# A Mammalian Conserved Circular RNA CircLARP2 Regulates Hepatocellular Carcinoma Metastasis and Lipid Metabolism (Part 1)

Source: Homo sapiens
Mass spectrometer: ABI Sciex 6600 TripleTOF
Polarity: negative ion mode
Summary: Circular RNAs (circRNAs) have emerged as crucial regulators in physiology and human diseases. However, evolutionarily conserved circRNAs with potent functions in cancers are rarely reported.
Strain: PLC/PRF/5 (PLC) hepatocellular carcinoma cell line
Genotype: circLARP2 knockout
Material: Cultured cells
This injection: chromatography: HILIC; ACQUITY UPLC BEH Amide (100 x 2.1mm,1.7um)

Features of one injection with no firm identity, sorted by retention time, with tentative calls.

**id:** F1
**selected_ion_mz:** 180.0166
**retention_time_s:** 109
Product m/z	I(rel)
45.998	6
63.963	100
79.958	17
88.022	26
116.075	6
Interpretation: Formula candidates: C5H10NO2S2- (51% of fragment height). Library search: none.

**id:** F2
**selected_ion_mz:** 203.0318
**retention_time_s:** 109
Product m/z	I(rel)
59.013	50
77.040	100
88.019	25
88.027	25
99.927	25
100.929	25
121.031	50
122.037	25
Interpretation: By mass alone: 77.040 C6H5-, 59.013 C2H3O2-. No confident formula. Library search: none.

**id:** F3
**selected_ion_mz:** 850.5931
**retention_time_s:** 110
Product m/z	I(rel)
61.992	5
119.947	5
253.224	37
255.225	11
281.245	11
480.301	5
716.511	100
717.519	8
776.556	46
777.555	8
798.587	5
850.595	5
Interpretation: Composition C48H85NO9P-; not identified further. This scan alone may not settle the call.

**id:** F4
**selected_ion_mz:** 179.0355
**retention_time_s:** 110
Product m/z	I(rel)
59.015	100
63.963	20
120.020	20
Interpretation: Ion C9H7O4-, likely [M-H]- of C9H8O4; structure open. This scan alone may not settle the call. Estimated probability 0.75.
Candidates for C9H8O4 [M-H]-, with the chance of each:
  0.22 3-hydroxy-3-(2-hydroxyphenyl)prop-2-enoic acid, O=C(O)C=C(O)c1ccccc1O
  0.06 2-(6-oxo-4,5-dihydrocyclopenta[b]furan-4-yl)acetic acid, O=C(O)CC1CC(=O)c2occc21
  0.06 2-(4-oxo-5,6-dihydrocyclopenta[b]furan-6-yl)acetic acid, O=C(O)CC1CC(=O)c2ccoc21
  0.66 none of these
Assigned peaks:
  59.015: C2H3O2-

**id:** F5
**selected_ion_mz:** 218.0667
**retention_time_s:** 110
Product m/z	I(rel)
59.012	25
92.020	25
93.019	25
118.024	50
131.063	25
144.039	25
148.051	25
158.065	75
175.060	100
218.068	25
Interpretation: Best ion formula, uncertain: C9H8N5O2-. This scan alone may not settle the call. Much of the strong signal is not assigned to this ion.

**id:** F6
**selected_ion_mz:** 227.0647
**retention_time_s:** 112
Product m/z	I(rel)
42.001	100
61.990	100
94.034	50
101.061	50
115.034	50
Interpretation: Best ion formula, uncertain: C9H11N2O5-. This scan alone may not settle the call. Much of the strong signal is not assigned to this ion. The spectrum may be mixed.

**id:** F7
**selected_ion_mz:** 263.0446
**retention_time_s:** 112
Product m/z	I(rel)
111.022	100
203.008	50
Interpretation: Best ion formula, uncertain: C9H12ClN2O5-. This ion alone may not settle the call. Estimated probability 0.71. The spectrum may be mixed.

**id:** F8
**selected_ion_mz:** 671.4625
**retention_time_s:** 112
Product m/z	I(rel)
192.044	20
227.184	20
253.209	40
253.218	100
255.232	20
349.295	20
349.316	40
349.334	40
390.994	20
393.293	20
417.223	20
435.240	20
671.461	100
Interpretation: A weak lead: PA 34:2, C37H69O8P, [M-H]-. Estimated probability 0.53.
Assigned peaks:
  253.218: C16H29O2-
  255.232: C16H31O2-
  349.295: C19H41O5-
  671.461: precursor

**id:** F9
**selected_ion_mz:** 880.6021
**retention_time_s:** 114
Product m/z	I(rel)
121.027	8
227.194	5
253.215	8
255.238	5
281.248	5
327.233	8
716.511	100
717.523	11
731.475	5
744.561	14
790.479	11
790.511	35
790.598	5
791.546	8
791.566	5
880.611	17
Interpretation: Best ion formula, uncertain: C49H87NO10P-. This scan alone may not settle the call.

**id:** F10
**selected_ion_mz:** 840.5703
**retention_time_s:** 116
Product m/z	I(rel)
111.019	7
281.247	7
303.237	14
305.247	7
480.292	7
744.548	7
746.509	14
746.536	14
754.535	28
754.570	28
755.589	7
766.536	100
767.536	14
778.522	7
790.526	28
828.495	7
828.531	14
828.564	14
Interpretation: Best ion formula, uncertain: C46H83NO10P-. Estimated probability 0.58.
Assigned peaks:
  281.247: C18H33O2-
  305.247: C20H33O2-
  746.509: C43H73NO7P- (C3H10O3 lost)
  746.536: C40H77NO9P- (C6H6O lost)
  754.535: C42H77NO8P- (C4H6O2 lost)
  754.570: C43H81NO7P- (C3H2O3 lost)
  766.536: C43H77NO8P- (C3H6O2 lost)

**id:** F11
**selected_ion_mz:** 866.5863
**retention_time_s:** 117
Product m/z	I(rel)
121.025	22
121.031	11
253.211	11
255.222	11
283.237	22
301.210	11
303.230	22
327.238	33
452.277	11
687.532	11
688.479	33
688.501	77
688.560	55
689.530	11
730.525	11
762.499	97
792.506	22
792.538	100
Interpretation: Best ion formula, uncertain: C48H85NO10P-. This scan alone may not settle the call.

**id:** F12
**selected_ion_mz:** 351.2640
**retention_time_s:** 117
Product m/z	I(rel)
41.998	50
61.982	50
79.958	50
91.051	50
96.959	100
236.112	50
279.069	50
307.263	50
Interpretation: Composition C20H35N2O3-; not identified further. May be an in-source fragment. The spectrum may be mixed.

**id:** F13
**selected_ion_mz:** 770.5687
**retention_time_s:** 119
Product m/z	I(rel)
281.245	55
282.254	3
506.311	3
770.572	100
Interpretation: Composition C43H81NO8P-; not identified further. This scan alone may not settle the call.

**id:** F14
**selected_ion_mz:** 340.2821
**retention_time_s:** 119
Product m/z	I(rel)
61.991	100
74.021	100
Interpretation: Best ion formula, uncertain: C20H38NO3-. This scan alone may not settle the call. Much of the strong signal is not assigned to this ion.

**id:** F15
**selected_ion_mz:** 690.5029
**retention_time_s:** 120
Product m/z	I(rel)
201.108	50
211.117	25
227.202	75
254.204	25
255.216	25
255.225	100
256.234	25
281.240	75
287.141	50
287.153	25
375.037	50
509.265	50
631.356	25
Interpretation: Ion C37H73NO8P-, likely [M-H]- of C37H74NO8P; structure open. This scan alone may not settle the call. Estimated probability 0.91.
Candidates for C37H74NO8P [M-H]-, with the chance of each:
  0.15 CCCCCCCCCCCCCCCC(=O)OCC(COP(=O)(O)OCCN(C)C)OC(=O)CCCCCCCCCCCCC
  0.04 CCCCCCCCCCCCCCCC(=O)OC(COC(=O)CCCCCCCCCCCCC)COP(=O)(O)OCCCCN
  0.03 CCCCCCCCCCCCCCC(=O)OCC(COP(=O)(O)OCCCCN)OC(=O)CCCCCCCCCCCCCC
  0.03 CCCCCCCCCCCCCC(=O)OCC(COP(=O)(OCC)OCCN(C)C)OC(=O)CCCCCCCCCCCCC
  0.75 none of these
Assigned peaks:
  227.202: C14H27O2-

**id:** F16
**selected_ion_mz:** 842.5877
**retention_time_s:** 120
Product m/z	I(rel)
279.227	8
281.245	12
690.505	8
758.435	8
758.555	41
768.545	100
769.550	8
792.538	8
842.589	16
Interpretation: Best ion formula, uncertain: C46H85NO10P-. Much of the strong signal is not assigned to this ion.

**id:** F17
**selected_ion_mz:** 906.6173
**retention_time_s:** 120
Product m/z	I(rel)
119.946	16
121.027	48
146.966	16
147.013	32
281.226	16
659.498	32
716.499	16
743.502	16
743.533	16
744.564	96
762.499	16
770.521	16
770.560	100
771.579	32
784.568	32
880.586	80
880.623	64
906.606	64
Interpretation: Best ion formula, uncertain: C51H89NO10P-. This scan alone may not settle the call.

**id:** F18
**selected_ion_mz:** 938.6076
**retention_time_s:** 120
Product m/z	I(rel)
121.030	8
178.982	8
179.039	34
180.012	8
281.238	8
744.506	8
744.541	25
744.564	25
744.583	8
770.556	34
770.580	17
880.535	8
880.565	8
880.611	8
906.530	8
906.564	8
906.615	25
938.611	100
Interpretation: Best ion formula, uncertain: C51H89NO12P-. This ion alone may not settle the call. Estimated probability 0.62.
Assigned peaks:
  121.030: C7H5O2-
  178.982: C4H3O8-
  880.535: C47H79NO12P- (C4H10 lost)
  880.565: C48H83NO11P- (C3H6O lost)
  938.611: precursor

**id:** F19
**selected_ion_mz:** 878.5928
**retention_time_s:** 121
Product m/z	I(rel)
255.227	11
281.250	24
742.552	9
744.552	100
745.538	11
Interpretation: Probably PC 40:6, C48H84NO8P, as [M+HCOO]-. This scan alone may not settle the call. Estimated probability 0.70.
Assigned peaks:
  281.250: C18H33O2-

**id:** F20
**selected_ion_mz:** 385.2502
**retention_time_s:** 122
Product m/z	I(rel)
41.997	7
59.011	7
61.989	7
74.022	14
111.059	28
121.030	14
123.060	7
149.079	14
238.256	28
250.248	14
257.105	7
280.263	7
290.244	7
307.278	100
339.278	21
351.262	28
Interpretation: Ion C20H37N2O3S-, likely [M-H]- of C20H38N2O3S; structure open. This scan alone may not settle the call. Estimated probability 0.80.
Assigned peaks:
  41.997: CNO-
  121.030: C7H5O2-
  123.060: C3H11N2OS-
  238.256: C16H32N-
  280.263: C18H34NO-
  307.278: C19H35N2O- (CH2O2S lost)
  351.262: C20H35N2O3- (H2S lost)

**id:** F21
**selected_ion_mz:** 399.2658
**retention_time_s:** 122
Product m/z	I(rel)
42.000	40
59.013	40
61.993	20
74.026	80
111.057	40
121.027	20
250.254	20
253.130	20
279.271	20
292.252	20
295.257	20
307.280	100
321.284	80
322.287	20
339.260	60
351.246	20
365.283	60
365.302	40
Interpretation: By mass alone: 111.057 C5H7N2O-, 74.026 C2H4NO2-, 59.013 C2H3O2-. Commonly read as 74.026 (glycinate), though other structures fit. No confident formula. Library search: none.

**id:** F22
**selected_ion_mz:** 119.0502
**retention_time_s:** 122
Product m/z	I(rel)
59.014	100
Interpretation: Best ion formula, uncertain: C8H7O-. This scan alone may not settle the call. Much of the strong signal is not assigned to this ion.

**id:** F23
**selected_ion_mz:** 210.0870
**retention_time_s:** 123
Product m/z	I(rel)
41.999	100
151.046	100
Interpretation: Composition C9H12N3O3-; not identified further. This scan alone may not settle the call. Estimated probability 0.95.
Assigned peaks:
  41.999: CNO-

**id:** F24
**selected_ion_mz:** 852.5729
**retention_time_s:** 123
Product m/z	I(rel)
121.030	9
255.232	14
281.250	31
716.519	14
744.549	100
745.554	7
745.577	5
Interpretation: Composition C47H83NO10P-; not identified further. This scan alone may not settle the call. Estimated probability 0.97.
Assigned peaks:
  121.030: C7H5O2-
  255.232: C16H31O2-
  281.250: C18H33O2-
  744.549: C41H79NO8P-

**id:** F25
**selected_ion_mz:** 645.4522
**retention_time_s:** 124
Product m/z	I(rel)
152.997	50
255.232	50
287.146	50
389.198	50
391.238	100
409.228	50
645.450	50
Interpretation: Composition C35H66O8P-; not identified further. This scan alone may not settle the call.
